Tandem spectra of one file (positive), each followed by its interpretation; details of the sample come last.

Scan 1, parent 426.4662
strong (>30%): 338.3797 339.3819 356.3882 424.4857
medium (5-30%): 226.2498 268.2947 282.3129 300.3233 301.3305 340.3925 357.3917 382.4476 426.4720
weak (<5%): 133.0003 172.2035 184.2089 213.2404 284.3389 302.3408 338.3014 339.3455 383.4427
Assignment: Ion formula probably C28H60NO+. A better scan would help confirm this. Retention time: 11.6 min.

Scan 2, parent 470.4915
strong (>30%): 298.3098 [C19H40NO+]
medium (5-30%): 98.0964 [C6H12N+] 267.2676 280.2935 281.3004 296.2934 299.3094 314.3087 315.3086 316.3246 467.5398 468.5479
weak (<5%): 97.1063 142.1595 [C9H20N+] 185.1865 200.2148 202.2240 207.2045 267.2269 280.2690 306.3081 467.4954
Assignment: Ion formula probably C30H64NO2+. Retention time: 11.0 min.

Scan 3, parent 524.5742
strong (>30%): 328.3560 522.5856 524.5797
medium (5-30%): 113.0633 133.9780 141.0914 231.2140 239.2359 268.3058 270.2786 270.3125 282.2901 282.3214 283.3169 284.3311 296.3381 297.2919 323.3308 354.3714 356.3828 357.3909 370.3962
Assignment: Ion formula probably C35H74NO+. A better scan would help confirm this. Retention time: 11.1 min.

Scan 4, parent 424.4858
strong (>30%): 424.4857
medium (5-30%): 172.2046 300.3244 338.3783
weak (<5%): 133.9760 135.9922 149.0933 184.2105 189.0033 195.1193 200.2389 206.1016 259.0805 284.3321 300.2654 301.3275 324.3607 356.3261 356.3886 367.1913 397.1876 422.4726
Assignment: Ion formula probably C29H62N+. A better scan would help confirm this. Retention time: 11.4 min.

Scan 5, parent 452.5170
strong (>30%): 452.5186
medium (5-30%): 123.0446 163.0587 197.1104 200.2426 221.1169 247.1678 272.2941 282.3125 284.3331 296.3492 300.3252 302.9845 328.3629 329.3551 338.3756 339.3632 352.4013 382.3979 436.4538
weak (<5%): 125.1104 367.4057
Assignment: Ion formula probably C31H66N+. A better scan would help confirm this. Retention time: 11.7 min.

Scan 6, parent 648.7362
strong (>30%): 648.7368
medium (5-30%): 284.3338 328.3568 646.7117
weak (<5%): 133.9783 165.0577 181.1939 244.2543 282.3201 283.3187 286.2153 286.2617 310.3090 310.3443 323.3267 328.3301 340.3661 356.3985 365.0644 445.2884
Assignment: Ion formula probably C45H94N+. A better scan would help confirm this. Retention time: 11.0 min.

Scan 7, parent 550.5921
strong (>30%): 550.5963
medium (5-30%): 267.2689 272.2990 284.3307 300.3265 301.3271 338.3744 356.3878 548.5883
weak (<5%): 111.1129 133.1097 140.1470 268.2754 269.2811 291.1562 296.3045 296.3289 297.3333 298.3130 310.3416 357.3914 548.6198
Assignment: Ion formula probably C37H76NO+. Retention time: 11.3 min.

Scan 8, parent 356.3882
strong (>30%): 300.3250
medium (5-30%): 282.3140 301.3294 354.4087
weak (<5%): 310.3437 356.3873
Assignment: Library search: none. Candidate ion formulas, none certain: C23H50NO+ 0.53. The first would be C23H49NO as [M+H]+. Retention time: 10.9 min.

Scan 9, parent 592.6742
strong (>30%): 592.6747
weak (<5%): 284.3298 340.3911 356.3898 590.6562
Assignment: Ion formula C41H86N+; adduct and structure open. A better scan would help confirm this. Retention time: 11.5 min.

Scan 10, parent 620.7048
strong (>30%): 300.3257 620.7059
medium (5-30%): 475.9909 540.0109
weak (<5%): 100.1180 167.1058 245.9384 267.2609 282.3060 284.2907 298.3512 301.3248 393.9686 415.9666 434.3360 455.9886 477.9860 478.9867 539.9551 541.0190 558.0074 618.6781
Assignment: Likely inorganic or metal-containing ion. A better scan would help confirm this. Retention time: 11.0 min.

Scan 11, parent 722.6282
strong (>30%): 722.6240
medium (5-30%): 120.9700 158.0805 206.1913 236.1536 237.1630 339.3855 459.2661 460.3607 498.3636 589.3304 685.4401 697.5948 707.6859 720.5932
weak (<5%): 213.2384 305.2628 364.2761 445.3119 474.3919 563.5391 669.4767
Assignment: Ion formula probably C42H85NNaO6+. Another ion of the same compound would help confirm this. Retention time: 11.5 min.

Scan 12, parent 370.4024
strong (>30%): 282.3149 [C19H40N+] 300.3246
medium (5-30%): 198.2225 [C13H28N+] 283.3188 284.3290 301.3271 370.4053 [C24H52NO+ precursor]
weak (<5%): 142.1577 170.1944 212.2392 226.2525 240.2645 268.3012 [C18H38N+] 285.3343 338.3741 368.4250
Assignment: Ion formula probably C24H52NO+. A better scan would help confirm this. Retention time: 11.4 min.

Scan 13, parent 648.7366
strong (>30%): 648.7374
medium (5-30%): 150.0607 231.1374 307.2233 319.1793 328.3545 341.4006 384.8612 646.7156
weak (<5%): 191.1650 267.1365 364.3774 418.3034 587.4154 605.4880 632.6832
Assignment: Ion formula probably C45H94N+. A better scan would help confirm this. Retention time: 11.8 min.

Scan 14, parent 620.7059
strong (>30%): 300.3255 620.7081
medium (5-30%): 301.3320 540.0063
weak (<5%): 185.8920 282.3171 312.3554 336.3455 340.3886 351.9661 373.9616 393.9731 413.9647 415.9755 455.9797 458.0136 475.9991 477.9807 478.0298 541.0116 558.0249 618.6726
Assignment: Likely inorganic or metal-containing ion. A better scan would help confirm this. Retention time: 11.6 min.

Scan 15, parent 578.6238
strong (>30%): 300.3265 [C19H42NO+] 578.6237 [C39H80NO+ precursor]
medium (5-30%): 270.3172 [C18H40N+] 282.3149 [C19H40N+] 284.3333 [C19H42N+] 298.3078 301.3380
weak (<5%): 129.0684 174.1939 177.1226 243.1526 264.2681 [C18H34N+] 296.3070 296.3350 323.3312 [C22H43O+] 326.3523 326.3702 339.3767 368.1700 384.2542 562.6273 576.6058
Assignment: Ion formula probably C39H80NO+. Retention time: 11.1 min.

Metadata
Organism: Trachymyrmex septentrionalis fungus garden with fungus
Mass spectrometer: maXis
Method: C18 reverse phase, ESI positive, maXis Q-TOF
Extract: dichloromethane-methanol 2:1
Strain: JKS1884
Material: fungus garden
Dataset: 3D Trachymyrmex septentrionalis fungus garden colonized with JKS1884 - deconstruction
